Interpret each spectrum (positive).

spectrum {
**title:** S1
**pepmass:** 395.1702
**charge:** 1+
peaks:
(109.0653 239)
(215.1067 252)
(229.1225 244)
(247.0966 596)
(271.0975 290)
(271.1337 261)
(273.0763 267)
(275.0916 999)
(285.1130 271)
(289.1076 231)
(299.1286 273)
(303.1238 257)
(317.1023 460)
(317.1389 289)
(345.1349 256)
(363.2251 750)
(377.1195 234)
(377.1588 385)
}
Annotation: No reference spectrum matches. No formula scored well. Losses from the precursor: C6H12O6 to 215.1067. By mass alone: 109.0653 C7H9O+. RT 237 s.

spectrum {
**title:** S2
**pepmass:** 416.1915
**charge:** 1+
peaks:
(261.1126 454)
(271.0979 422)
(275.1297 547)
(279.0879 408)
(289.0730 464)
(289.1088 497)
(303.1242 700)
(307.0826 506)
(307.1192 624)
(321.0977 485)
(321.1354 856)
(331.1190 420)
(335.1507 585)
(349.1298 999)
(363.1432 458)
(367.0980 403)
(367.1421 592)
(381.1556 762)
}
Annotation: Reads as calcium adduct ion (CaC16H35NO7Na+). RT 238 s.

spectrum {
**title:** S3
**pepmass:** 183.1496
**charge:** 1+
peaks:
(81.0706 224) C6H9+
(85.0653 136) C5H9O+ (loss of C5H10N2)
(95.0498 124) C6H7O+ (loss of C4H12N2)
(95.0860 298) C7H11+ (loss of C3H8N2O)
(99.0444 160)
(100.0763 638) C5H10NO+ (loss of C5H9N)
(105.0706 150) C8H9+ (loss of C2H10N2O)
(109.0651 131) C7H9O+ (loss of C3H10N2)
(109.1017 117) C8H13+ (loss of C2H6N2O)
(113.9641 204)
(123.0445 165)
(123.0808 483) C8H11O+ (loss of C2H8N2)
(137.0964 150) C9H13O+ (loss of CH6N2)
(151.0390 126)
(151.0754 197)
(156.1386 999) C9H18NO+ (loss of HCN)
(165.0915 132)
(183.1500 155) C10H19N2O+ precursor
}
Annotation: C10H19N2O+; most likely C10H18N2O as [M+H]+. No structure assigned. A better scan would help confirm this. RT 241 s.

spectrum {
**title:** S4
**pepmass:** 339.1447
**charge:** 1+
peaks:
(173.0964 652) C12H13O+
(177.0913 470) C11H13O2+
(191.1073 505) C12H15O2+
(201.0914 754) C13H13O2+
(215.1072 614) C14H15O2+
(219.1014 608) C13H15O3+
(233.0806 511)
(233.1171 703) C14H17O3+
(243.1019 519) C15H15O3+ (loss of C2H8O4)
(247.0601 475)
(247.0966 747) C14H15O4+ (loss of C3H8O3)
(261.1121 902) C15H17O4+ (loss of C2H6O3)
(279.1239 520) C15H19O5+ (loss of C2H4O2)
(289.1080 531) C16H17O5+ (loss of CH6O2)
(307.1189 681) C16H19O6+ (loss of CH4O)
(321.1332 515) C17H21O6+ (loss of H2O)
(321.1645 498)
(339.1433 999) C17H23O7+ precursor
}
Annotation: C17H23O7+; most likely C17H22O7 as [M+H]+. No structure assigned. RT 238 s.

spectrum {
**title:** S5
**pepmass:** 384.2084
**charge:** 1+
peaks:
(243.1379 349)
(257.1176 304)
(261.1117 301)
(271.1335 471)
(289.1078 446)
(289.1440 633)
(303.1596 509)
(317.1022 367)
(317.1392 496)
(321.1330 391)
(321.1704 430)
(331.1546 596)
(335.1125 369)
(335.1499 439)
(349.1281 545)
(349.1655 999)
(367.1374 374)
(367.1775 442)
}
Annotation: Reads as calcium adduct ion (CaC13H36N4O4S+). RT 242 s.

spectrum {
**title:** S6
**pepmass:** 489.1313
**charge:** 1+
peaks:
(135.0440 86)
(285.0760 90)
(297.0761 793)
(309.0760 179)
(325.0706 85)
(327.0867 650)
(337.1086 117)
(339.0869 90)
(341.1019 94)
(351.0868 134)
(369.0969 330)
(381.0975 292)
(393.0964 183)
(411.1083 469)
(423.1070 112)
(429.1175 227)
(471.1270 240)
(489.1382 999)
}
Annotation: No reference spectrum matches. No formula scored well. RT 238 s.

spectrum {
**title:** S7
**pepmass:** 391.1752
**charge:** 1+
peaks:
(105.0709 112) C8H9+
(109.0657 103) C7H9O+
(123.0815 114) C8H11O+
(135.0804 131) C9H11O+
(147.0445 306) C9H7O2+
(149.0236 999) C8H5O3+
(189.0922 105) C12H13O2+
(239.1076 135) C16H15O2+
(267.1389 140) C18H19O2+
(285.1501 107) C18H21O3+
(295.1338 109) C19H19O3+ (loss of C2H8O4)
(313.1096 104)
(313.1458 143) C19H21O4+ (loss of C2H6O3)
(327.1606 171) C20H23O4+ (loss of CH2O2 + H2O)
(359.1228 217)
(373.1666 208) C21H25O6+ (loss of H2O)
(373.2041 106)
(391.1761 539) C21H27O7+ precursor
}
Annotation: [M+H]+ of C21H26O7; a weak lead is Salvinorin B, COC(=O)C1CC(O)C(=O)C2C1(C)CCC1C(=O)OC(c3ccoc3)CC12C or something close to it. RT 238 s.
Candidates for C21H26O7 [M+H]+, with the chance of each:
  Salvinorin B, COC(=O)C1CC(O)C(=O)C2C1(C)CCC1C(=O)OC(c3ccoc3)CC12C, p=0.39
  COC1=CC(O)C2CC3OC(=O)CC4C(C)=C(OC)C(=O)C(C2(C)C1=O)C34C, p=0.09
  COC1=CCC2CC3OC(=O)CC4(O)C(C)=C(OC)C(=O)C(C2(C)C1=O)C34C (in silico), p=0.07
  COC1=C(C)C2C(O)C(=O)OC3CC4C(C)C=C(O)C(=O)C4(C)C(C1=O)C32C, p=0.03
  something else, p=0.42

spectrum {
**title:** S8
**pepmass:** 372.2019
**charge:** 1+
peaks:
(217.0866 551)
(217.1226 480)
(231.1382 523) C15H19O2+
(245.0821 479)
(249.1127 486)
(259.1329 566) C16H19O3+
(263.0924 611)
(277.1079 862) C15H17O5+ (loss of C3H13NO2)
(277.1440 833) C16H21O4+ (loss of C2H9NO3)
(291.1593 521) C17H23O4+ (loss of CH7NO3)
(295.1182 630) C15H19O6+ (loss of C3H11NO)
(305.1024 708)
(305.1389 718) C17H21O5+ (loss of CH9NO2)
(319.1544 634) C18H23O5+ (loss of 2 H2O + NH3)
(323.1129 949)
(323.1499 834) C17H23O6+ (loss of CH7NO)
(337.1286 853)
(337.1652 999) C18H25O6+ (loss of H2O + NH3)
}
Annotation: C18H30NO7+; most likely C18H26O7 as [M+NH4]+. No structure assigned. RT 248 s.

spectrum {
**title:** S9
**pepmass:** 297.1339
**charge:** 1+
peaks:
(135.0809 367) C9H11O+
(149.0963 388) C10H13O+
(159.0807 405) C11H11O+
(163.0756 367) C10H11O2+
(173.0961 338) C12H13O+
(177.0548 446) C10H9O3+
(177.0911 803) C11H13O2+
(191.1070 530) C12H15O2+
(201.0910 359) C13H13O2+ (loss of C2H8O4)
(205.0862 615) C12H13O3+ (loss of C3H8O3)
(205.1228 349) C13H17O2+ (loss of C2H4O4)
(219.1019 999) C13H15O3+ (loss of C2H6O3)
(237.1117 833)
(247.0972 403) C14H15O4+ (loss of CH6O2)
(247.1324 470)
(265.1079 615) C14H17O5+ (loss of CH4O)
(279.1226 337) C15H19O5+ (loss of H2O)
(297.1335 750) C15H21O6+ precursor
}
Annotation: C15H21O6+; most likely C15H20O6 as [M+H]+. No structure assigned. RT 243 s.

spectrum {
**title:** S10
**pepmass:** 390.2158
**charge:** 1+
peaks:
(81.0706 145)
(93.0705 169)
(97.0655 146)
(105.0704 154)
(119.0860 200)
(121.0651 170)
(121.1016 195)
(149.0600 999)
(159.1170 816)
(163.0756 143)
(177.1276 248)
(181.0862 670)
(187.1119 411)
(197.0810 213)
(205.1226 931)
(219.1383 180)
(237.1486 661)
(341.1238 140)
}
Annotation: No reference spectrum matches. No formula scored well. By mass alone: 159.1170 C12H15+, 121.1016 C9H13+, 121.0651 C8H9O+, 119.0860 C9H11+, 105.0704 C8H9+, 97.0655 C6H9O+, 93.0705 C7H9+, 81.0706 C6H9+. RT 245 s.

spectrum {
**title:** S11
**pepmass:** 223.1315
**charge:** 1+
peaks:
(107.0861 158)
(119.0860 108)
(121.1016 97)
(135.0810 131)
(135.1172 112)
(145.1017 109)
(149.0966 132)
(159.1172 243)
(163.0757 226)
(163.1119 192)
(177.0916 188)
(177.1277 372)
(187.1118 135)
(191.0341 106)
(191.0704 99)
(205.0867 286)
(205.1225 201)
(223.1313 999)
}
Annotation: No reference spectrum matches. No formula scored well. Losses from the precursor: H2O to 205.1225, 2 H2O to 187.1118, CH2O2 to 177.1277, C2H4O2 to 163.1119. By mass alone: 159.1172 C12H15+, 149.0966 C10H13O+, 145.1017 C11H13+, 135.1172 C10H15+, 135.0810 C9H11O+, 121.1016 C9H13+, 119.0860 C9H11+, 107.0861 C8H11+. RT 242 s.

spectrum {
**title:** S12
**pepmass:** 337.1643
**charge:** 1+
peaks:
(167.0708 655) C9H11O3+
(199.1123 401) C14H15O+
(203.0704 407) C12H11O3+
(217.0867 654) C13H13O3+
(217.1222 456) C14H17O2+
(231.0655 392)
(241.1232 408) C16H17O2+ (loss of C2H8O4)
(245.0812 999)
(245.1175 426) C15H17O3+ (loss of C3H8O3)
(259.0964 500) C15H15O4+ (loss of C3H10O2)
(259.1331 711) C16H19O3+ (loss of C2H6O3)
(273.0768 831)
(273.1495 420) C17H21O3+ (loss of CH2O2 + H2O)
(277.1084 406) C15H17O5+ (loss of C3H8O)
(305.1035 432)
(305.1346 455)
(319.1548 745) C18H23O5+ (loss of H2O)
(337.1649 904) C18H25O6+ precursor
}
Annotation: Ion formula C18H25O6+; adduct and structure open. A better scan would help confirm this. RT 246 s.

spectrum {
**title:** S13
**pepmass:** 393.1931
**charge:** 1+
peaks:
(109.0651 400) C7H9O+
(119.0861 380) C9H11+
(161.0964 384) C11H13O+
(173.0966 396) C12H13O+
(241.1234 391) C16H17O2+
(255.1382 451) C17H19O2+
(269.1539 387) C18H21O2+
(283.1337 368) C18H19O3+
(297.1494 647) C19H21O3+ (loss of C2H8O4)
(301.1445 389) C18H21O4+ (loss of C3H8O3)
(315.1231 351) C18H19O5+ (loss of C3H10O2)
(315.1599 525) C19H23O4+ (loss of C2H6O3)
(343.1548 364) C20H23O5+ (loss of CH6O2)
(347.1867 371) C20H27O5+ (loss of CH2O2)
(357.1703 382) C21H25O5+ (loss of 2 H2O)
(361.1674 367) C20H25O6+ (loss of CH4O)
(375.1810 578) C21H27O6+ (loss of H2O)
(393.1918 999) C21H29O7+ precursor
}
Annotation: C21H29O7+; most likely C21H28O7 as [M+H]+. No structure assigned. RT 252 s.

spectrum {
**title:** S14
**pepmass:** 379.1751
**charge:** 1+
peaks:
(93.0706 305) C7H9+
(213.1280 329) C15H17O+
(227.1076 332) C15H15O2+
(231.1007 305)
(241.1223 437) C16H17O2+
(255.1394 324) C17H19O2+
(259.0981 391) C15H15O4+
(269.1185 321) C17H17O3+
(273.1478 354)
(283.1339 330) C18H19O3+ (loss of C2H8O4)
(287.0903 467)
(301.1449 427) C18H21O4+ (loss of C2H6O3)
(319.1548 333) C18H23O5+ (loss of C2H4O2)
(329.1402 345) C19H21O5+ (loss of CH6O2)
(347.1159 377)
(347.1484 411)
(361.1664 440) C20H25O6+ (loss of H2O)
(379.1772 999) C20H27O7+ precursor
}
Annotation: C20H27O7+; most likely C20H26O7 as [M+H]+. No structure assigned. RT 256 s.

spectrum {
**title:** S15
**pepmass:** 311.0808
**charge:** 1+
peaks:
(92.0501 134) C6H6N+
(108.0449 307) C6H6NO+
(156.0115 541) C6H6NO2S+
(156.0770 646) C6H10N3O2+
(163.0755 83) C10H11O2+
(191.1068 106) C10H13N3O+•
(205.0863 85) C10H11N3O2+•
(205.1225 108) C11H15N3O+•
(218.0232 117) C6H8N3O4S+ (loss of C6H7N)
(219.0654 94)
(219.1016 115) C11H13N3O2+•
(233.1173 202) C12H15N3O2+•
(245.1035 203) C12H13N4O2+ (loss of H2O2S)
(251.1273 112)
(261.1125 95)
(279.1230 105)
(293.1386 94)
(311.0809 999) C12H15N4O4S+ precursor
}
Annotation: [M+H]+ of C12H14N4O4S; best candidate, uncertain: Sulfadimethoxine, COc1cc(NS(=O)(=O)c2ccc(N)cc2)nc(OC)n1. Class: Benzene and substituted derivatives. RT 243 s.
Candidates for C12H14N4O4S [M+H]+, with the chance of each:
  Sulfadimethoxine, COc1cc(NS(=O)(=O)c2ccc(N)cc2)nc(OC)n1, p=0.59
  sulphamoprine, COc1cc(OC)nc(NS(=O)(=O)c2ccc(N)cc2)n1, p=0.19
  Sulfadoxine, COc1ncnc(NS(=O)(=O)c2ccc(N)cc2)c1OC, p=0.14
  something else, p=0.08

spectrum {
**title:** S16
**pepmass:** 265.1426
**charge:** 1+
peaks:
(145.1013 208) C11H13+
(159.0806 205) C11H11O+
(159.1173 213) C12H15+
(163.0754 198) C10H11O2+
(173.0963 215) C12H13O+ (loss of C3H8O3)
(177.0912 285) C11H13O2+ (loss of C4H8O2)
(187.0759 198) C12H11O2+ (loss of C3H10O2)
(187.1121 257) C13H15O+ (loss of C2H6O3)
(201.1278 198) C14H17O+ (loss of CH2O2 + H2O)
(205.0858 413) C12H13O3+ (loss of C3H8O)
(205.1221 267) C13H17O2+ (loss of C2H4O2)
(219.1022 224) C13H15O3+ (loss of C2H6O)
(219.1380 331) C14H19O2+ (loss of CH2O2)
(233.0806 220)
(233.1169 250)
(247.0987 320)
(247.1352 504)
(265.1458 999) C15H21O4+ precursor
}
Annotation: Ion formula C15H21O4+; adduct and structure open. RT 236 s.
Candidates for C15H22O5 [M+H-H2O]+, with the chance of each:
  artemisinin, CC1CCC2C(C)C(=O)OC3OC4(C)CCC1C32OO4, p=0.12
  something else, p=0.88

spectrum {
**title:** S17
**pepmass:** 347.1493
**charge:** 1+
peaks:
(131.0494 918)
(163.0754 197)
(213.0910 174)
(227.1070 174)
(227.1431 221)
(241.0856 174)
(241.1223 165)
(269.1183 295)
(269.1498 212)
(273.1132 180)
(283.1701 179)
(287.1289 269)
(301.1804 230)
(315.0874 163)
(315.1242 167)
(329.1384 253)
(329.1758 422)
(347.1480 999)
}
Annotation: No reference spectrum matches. No formula scored well. Losses from the precursor: CH4O to 315.1242, C2H4O2 to 287.1289. RT 254 s.

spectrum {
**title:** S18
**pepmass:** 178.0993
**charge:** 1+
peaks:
(79.0547 52) C6H7+ (loss of C2H10ClNO)
(81.0705 105) C6H9+ (loss of C2H8ClNO)
(83.0864 389) C6H11+ (loss of C2H6ClNO)
(86.0608 100) C4H8NO+ (loss of C4H9Cl)
(91.0549 203)
(95.0853 32) C7H11+ (loss of CH6ClNO)
(97.1018 690) C7H13+ (loss of CH4ClNO)
(100.0763 61) C5H10NO+ (loss of C3H7Cl)
(100.1126 71) C6H14N+ (loss of C2H3ClO)
(107.0860 130)
(119.0496 166)
(119.0859 41)
(122.1053 44)
(125.0965 262)
(142.1232 74) C8H16NO+ (loss of HCl)
(178.0996 999) C8H17ClNO+ precursor
}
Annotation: [M+H]+ of C8H16ClNO; best candidate, uncertain: 8-chlorooctanamide, NC(=O)CCCCCCCCl. Class: Fatty Acyls. RT 251 s.
Candidates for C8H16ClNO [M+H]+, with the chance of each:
  8-chlorooctanamide, NC(=O)CCCCCCCCl, p=0.63
  something else, p=0.37

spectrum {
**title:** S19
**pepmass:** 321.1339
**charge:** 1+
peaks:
(159.1171 327) C12H15+
(173.0964 377) C12H13O+
(201.0909 406) C13H13O2+
(215.1076 414) C14H15O2+
(229.0867 382) C14H13O3+ (loss of C3H8O3)
(229.1221 339) C15H17O2+ (loss of C2H4O4)
(243.1015 367) C15H15O3+ (loss of C2H6O3)
(243.1386 354) C16H19O2+ (loss of CH2O4)
(257.1530 338)
(261.0765 509) C14H13O5+ (loss of C3H8O)
(261.1132 538) C15H17O4+ (loss of C2H4O2)
(261.1487 377)
(275.1305 326)
(275.1634 412)
(285.1493 361)
(289.1078 419) C16H17O5+ (loss of CH4O)
(303.1581 542)
(321.1329 999) C17H21O6+ precursor
}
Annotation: Ion formula probably C17H21O6+. RT 245 s.

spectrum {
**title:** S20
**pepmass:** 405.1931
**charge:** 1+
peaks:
(93.0706 252) C7H9+
(107.0860 285) C8H11+
(109.0653 297) C7H9O+
(121.0653 268) C8H9O+
(123.0810 301) C8H11O+
(135.0807 253) C9H11O+
(137.0600 305) C8H9O2+
(147.0447 304) C9H7O2+
(173.0965 344) C12H13O+
(187.1131 253) C13H15O+
(267.1025 289)
(313.1439 261) C19H21O4+ (loss of C3H8O3)
(327.1257 259)
(327.1595 263) C20H23O4+ (loss of C2H6O3)
(341.1752 395) C21H25O4+ (loss of CH2O2 + H2O)
(369.1696 263) C22H25O5+ (loss of 2 H2O)
(387.1837 693)
(405.1917 999) C22H29O7+ precursor
}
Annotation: C22H29O7+; most likely C22H28O7 as [M+H]+. No structure assigned. A better scan would help confirm this. RT 239 s.

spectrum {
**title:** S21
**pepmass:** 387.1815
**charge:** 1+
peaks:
(107.0863 139) C8H11+
(109.0655 134) C7H9O+
(119.0862 149) C9H11+
(123.0808 140) C8H11O+
(159.0807 136) C11H11O+
(161.0966 140) C11H13O+
(163.0759 145) C10H11O2+
(173.0962 160) C12H13O+
(177.0917 129) C11H13O2+
(181.0861 138) C10H13O3+
(217.0867 158) C13H13O3+
(217.1226 130) C14H17O2+
(327.1234 139) C19H19O5+ (loss of C3H8O)
(327.1602 161) C20H23O4+ (loss of C2H4O2)
(338.1327 128)
(341.1754 167) C21H25O4+ (loss of CH2O2)
(369.1703 215) C22H25O5+ (loss of H2O)
(387.1796 999) C22H27O6+ precursor
}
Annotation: Ion formula probably C22H27O6+. RT 258 s.

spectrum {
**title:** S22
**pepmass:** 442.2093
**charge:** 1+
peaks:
(81.0708 183) C6H9+
(89.0604 440) C4H9O2+
(99.0447 999) C5H7O2+
(117.0915 827) C6H13O2+
(133.0864 278) C6H13O3+
(175.1333 406) C9H19O3+
(227.1075 191) C15H15O2+
(273.1125 203)
(287.1285 227)
(315.1239 266) C18H19O5+
(329.1383 185) C19H21O5+
(333.1341 190) C18H21O6+
(347.1128 199) C18H19O7+ (loss of C3H13NO2)
(347.1502 301) C19H23O6+ (loss of C2H9NO3)
(375.1450 310) C20H23O7+ (loss of CH9NO2)
(393.1568 288) C20H25O8+ (loss of CH7NO)
(407.1695 343)
(425.1812 183) C21H29O9+ (loss of NH3)
}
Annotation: C21H32NO9+; most likely C21H28O9 as [M+NH4]+. No structure assigned. RT 252 s.

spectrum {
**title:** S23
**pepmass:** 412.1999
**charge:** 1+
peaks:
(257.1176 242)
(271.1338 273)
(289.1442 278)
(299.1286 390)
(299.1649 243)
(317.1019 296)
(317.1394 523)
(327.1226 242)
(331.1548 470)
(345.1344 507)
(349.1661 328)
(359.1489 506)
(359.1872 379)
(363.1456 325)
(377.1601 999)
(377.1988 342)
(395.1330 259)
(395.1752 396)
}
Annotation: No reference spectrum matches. No formula scored well. Losses from the precursor: NH3 to 395.1752. RT 240 s.

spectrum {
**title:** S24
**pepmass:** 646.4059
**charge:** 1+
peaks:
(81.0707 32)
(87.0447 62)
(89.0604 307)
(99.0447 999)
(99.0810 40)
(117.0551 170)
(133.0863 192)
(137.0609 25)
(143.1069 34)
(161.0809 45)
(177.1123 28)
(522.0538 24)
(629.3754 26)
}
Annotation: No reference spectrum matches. No formula scored well. By mass alone: 133.0863 C6H13O3+, 117.0551 C5H9O3+, 99.0447 C5H7O2+, 89.0604 C4H9O2+, 87.0447 C4H7O2+. Possible markers: 133.0863 (polyethylene glycol unit), 89.0604 (polyethylene glycol unit). RT 249 s.

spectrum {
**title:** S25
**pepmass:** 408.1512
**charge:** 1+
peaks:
(135.0443 48) C8H7O2+
(149.0600 63) C9H9O2+
(165.0549 54) C9H9O3+
(167.0704 69) C9H11O3+
(179.0340 85) C9H7O4+
(181.0861 222) C10H13O3+
(193.0498 527) C10H9O4+
(211.0603 202) C10H11O5+
(221.0447 122) C11H9O5+
(225.0759 361) C11H13O5+
(243.0859 88)
(253.0705 154)
(263.0551 57) C13H11O6+
(281.0658 122) C13H13O7+
(285.0956 50)
(295.0809 73)
(313.0919 999) C14H17O8+ (loss of C2H9NO3)
(373.1632 45)
}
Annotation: Ion formula probably C16H26NO11+. RT 254 s.

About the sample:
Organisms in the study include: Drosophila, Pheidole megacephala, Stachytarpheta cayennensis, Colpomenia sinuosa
MS platform: Q Exactive
Sample: method: C18 reverse phase, positive mode, Q Exactive; extract: methanol (100%); latitude and longitude as deposited: 21.62 N, 158.01 W; material: seawater dissolved organic matter
Study: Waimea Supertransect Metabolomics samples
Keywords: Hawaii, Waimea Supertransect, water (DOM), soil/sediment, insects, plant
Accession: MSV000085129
